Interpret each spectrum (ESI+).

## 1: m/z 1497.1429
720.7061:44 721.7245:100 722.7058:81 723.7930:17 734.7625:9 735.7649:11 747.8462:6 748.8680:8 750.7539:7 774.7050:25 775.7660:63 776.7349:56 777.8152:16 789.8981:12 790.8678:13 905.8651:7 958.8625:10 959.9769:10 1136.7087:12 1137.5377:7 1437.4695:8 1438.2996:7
Ion formula probably C82H164NO17P2+. This scan alone may not settle the call. Much of the strong signal is not assigned to this ion. Retention 57.4 min.

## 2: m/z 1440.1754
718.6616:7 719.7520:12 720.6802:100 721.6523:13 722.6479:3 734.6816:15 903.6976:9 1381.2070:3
Ion formula probably C80H165N2O14P2+. Another ion of the same compound would help confirm this. Much of the strong signal is not assigned to this ion. Retention 57.4 min.

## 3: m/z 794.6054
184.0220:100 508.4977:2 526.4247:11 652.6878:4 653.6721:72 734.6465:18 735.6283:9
Ion formula probably C46H85NO7P+. This scan alone may not settle the call. Much of the strong signal is not assigned to this ion. Retention 57.7 min.

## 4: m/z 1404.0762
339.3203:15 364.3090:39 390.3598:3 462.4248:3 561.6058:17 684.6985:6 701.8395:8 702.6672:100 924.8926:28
Ion formula probably C78H153N2O14P2+. Another ion of the same compound would help confirm this. Much of the strong signal is not assigned to this ion. Retention 57.7 min.

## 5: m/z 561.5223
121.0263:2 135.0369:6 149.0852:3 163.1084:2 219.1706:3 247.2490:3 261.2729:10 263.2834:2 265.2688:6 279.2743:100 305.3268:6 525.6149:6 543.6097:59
Ion formula probably C37H69O3+. This scan alone may not settle the call. Much of the strong signal is not assigned to this ion. Retention 57.7 min.

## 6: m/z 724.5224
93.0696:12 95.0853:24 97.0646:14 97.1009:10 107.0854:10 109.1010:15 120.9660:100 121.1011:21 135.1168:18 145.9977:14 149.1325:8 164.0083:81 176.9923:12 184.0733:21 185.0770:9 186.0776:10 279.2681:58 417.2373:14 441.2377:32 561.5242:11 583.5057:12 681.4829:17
Composition C39H76NNaO7P+; not identified further. Likely class: Glycerophospholipids. Confidence 0.95. Retention 57.8 min.
Annotated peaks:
  93.0696: C7H9+
  95.0853: C7H11+
  97.0646: C6H9O+
  97.1009: C7H13+
  107.0854: C8H11+
  109.1010: C8H13+
  121.1011: C9H13+
  135.1168: C10H15+
  145.9977: C2H6NNaO3P+
  149.1325: C11H17+
  164.0083: C2H8NNaO4P+
  176.9923: C3H7NaO5P+
  279.2681: C19H35O+
  417.2373: C19H39NaO6P+
  441.2377: C21H39NaO6P+
  561.5242: C37H69O3+
  583.5057: C37H68NaO3+
  681.4829: C37H71NaO7P+ (C2H5N lost)

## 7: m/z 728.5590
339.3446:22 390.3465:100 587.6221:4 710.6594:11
Ion formula probably C41H79NO7P+. This scan alone may not settle the call. Retention 57.8 min.

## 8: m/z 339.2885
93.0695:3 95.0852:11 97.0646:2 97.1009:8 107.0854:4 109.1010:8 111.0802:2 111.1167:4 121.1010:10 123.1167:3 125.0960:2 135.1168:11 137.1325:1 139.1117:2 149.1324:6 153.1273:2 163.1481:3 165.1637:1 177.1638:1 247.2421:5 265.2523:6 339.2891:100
Likely formula C21H40O4 ([M+H-H2O]+, ion C21H39O3+). Confidence 0.84. Retention 57.8 min.
Annotated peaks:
  93.0695: C7H9+
  95.0852: C7H11+
  97.0646: C6H9O+
  97.1009: C7H13+
  107.0854: C8H11+
  109.1010: C8H13+
  111.0802: C7H11O+
  111.1167: C8H15+
  121.1010: C9H13+
  123.1167: C9H15+
  125.0960: C8H13O+
  135.1168: C10H15+
  137.1325: C10H17+
  139.1117: C9H15O+
  149.1324: C11H17+
  153.1273: C10H17O+
  163.1481: C12H19+
  165.1637: C12H21+
  177.1638: C13H21+
  247.2421: C18H31+ (C3H8O3 lost)
  265.2523: C18H33O+ (C3H6O2 lost)
  339.2891: precursor

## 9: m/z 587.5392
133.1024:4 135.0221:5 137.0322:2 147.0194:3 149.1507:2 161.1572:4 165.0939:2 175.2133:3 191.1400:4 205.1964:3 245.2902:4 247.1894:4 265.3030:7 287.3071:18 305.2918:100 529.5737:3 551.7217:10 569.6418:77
Ion formula probably C39H71O3+. This scan alone may not settle the call. Much of the strong signal is not assigned to this ion. Retention 58.1 min.

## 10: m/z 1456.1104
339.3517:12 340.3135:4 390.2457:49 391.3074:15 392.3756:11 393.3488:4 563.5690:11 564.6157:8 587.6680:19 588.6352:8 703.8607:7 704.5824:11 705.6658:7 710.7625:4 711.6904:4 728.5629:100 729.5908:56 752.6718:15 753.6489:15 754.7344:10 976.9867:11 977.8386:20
Ion formula probably C82H157N2O14P2+. Another ion of the same compound would help confirm this. Much of the strong signal is not assigned to this ion. Retention 58.1 min.

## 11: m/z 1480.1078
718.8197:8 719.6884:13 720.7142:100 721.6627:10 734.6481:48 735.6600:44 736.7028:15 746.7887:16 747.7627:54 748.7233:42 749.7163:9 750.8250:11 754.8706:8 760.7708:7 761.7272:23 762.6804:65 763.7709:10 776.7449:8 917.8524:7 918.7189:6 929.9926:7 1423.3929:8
Ion formula probably C84H157N2O14P2+. Another ion of the same compound would help confirm this. Much of the strong signal is not assigned to this ion. Retention 58.1 min.

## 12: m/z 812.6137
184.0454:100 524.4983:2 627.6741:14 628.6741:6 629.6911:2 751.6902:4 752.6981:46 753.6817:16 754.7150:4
Ion formula probably C46H87NO8P+. This scan alone may not settle the call. Retention 58.3 min.

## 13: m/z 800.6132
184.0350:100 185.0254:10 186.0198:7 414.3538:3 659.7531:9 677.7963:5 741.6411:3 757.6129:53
Ion formula probably C45H87NO8P+. This scan alone may not settle the call. Retention 58.3 min.

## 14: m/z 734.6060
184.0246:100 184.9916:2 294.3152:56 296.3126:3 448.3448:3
Ion formula probably C41H85NO7P+. This scan alone may not settle the call. Retention 58.3 min.

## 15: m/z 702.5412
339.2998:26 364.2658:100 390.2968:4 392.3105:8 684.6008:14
Ion formula probably C39H77NO7P+. This scan alone may not settle the call. Retention 58.5 min.

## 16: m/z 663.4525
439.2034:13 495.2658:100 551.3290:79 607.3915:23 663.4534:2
Likely Tris(2,4-di-tert-butylphenyl)phosphate, CC(C)(C)c1ccc(OP(=O)(Oc2ccc(C(C)(C)C)cc2C(C)(C)C)Oc2ccc(C(C)(C)C)cc2C(C)(C)C)c(C(C)(C)C)c1 or a close isomer (C42H63O4P, [M+H]+). Likely class: Organic phosphoric acids and derivatives. Confidence 0.75. Retention 58.6 min.
Structure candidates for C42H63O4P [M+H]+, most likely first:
  Tris(2,4-di-tert-butylphenyl)phosphate, CC(C)(C)c1ccc(OP(=O)(Oc2ccc(C(C)(C)C)cc2C(C)(C)C)Oc2ccc(C(C)(C)C)cc2C(C)(C)C)c(C(C)(C)C)c1, p=40%
  tris(3,5-ditert-butylphenyl) phosphate, CC(C)(C)c1cc(OP(=O)(Oc2cc(C(C)(C)C)cc(C(C)(C)C)c2)Oc2cc(C(C)(C)C)cc(C(C)(C)C)c2)cc(C(C)(C)C)c1, p=4%
  none of these, p=56%
Annotated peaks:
  439.2034: C26H32O4P+
  495.2658: C30H40O4P+
  551.3290: C34H48O4P+
  607.3915: C38H56O4P+ (C4H8 lost)
  663.4534: precursor

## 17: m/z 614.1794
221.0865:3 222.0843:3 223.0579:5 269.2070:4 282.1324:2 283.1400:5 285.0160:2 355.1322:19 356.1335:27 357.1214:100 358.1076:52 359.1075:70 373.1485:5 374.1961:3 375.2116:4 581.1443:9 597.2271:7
Tentative formulas, best first: C29H32N3O10S+ (88% of fragment height). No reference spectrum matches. Retention 58.6 min.

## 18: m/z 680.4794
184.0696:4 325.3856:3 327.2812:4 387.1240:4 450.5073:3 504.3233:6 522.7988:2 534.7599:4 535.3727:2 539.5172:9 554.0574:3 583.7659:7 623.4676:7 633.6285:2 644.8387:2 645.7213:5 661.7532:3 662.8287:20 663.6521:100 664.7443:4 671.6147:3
Composition C42H67NO4P+; not identified further. Another ion of the same compound would help confirm this. Much of the strong signal is not assigned to this ion. Retention 58.6 min.

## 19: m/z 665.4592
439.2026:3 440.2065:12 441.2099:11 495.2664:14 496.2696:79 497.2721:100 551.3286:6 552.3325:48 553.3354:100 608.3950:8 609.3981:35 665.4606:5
Composition C42H64O4P+; not identified further. The selected precursor is its M+2 isotope peak. Retention 58.6 min.

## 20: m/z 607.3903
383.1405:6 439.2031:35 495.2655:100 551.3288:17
Likely formula C38H55O4P ([M+H]+, ion C38H56O4P+). Likely class: Organic phosphoric acids and derivatives. Confidence 0.88. Retention 58.7 min.
Structure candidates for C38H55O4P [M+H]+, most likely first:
  CC(C)(C)c1ccc(OP(=O)(Oc2ccc(C(C)(C)C)cc2C(C)(C)C)Oc2ccc(C(C)(C)C)cc2C(C)(C)C)cc1 (in silico), p=16%
  (2-tert-butylphenyl) bis(2,4-ditert-butylphenyl) phosphate, CC(C)(C)c1ccc(OP(=O)(Oc2ccccc2C(C)(C)C)Oc2ccc(C(C)(C)C)cc2C(C)(C)C)c(C(C)(C)C)c1, p=4%
  none of these, p=80%
Annotated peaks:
  383.1405: C22H24O4P+
  439.2031: C26H32O4P+
  495.2655: C30H40O4P+
  551.3288: C34H48O4P+ (C4H8 lost)

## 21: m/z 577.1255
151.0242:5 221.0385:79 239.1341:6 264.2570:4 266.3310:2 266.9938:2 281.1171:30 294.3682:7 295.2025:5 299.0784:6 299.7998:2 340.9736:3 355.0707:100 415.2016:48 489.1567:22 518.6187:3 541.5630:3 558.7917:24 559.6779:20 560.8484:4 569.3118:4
Reads as siloxane background ion. This scan alone may not settle the call. Confidence 0.93. Retention 58.7 min.

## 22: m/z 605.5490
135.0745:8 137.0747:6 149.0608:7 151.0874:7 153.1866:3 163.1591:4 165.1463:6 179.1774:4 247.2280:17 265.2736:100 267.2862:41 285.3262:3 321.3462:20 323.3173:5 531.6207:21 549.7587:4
Composition C39H73O4+; not identified further. This scan alone may not settle the call. Retention 58.7 min.

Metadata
Source: Homo sapiens
Acquired on: LTQ Orbitrap Velos
Treatment: MERS-CoV delta16 mutant infection
Material: Calu-3 2B4 cells
Time: 0 hours
Method: lipidomics, positive mode
Title: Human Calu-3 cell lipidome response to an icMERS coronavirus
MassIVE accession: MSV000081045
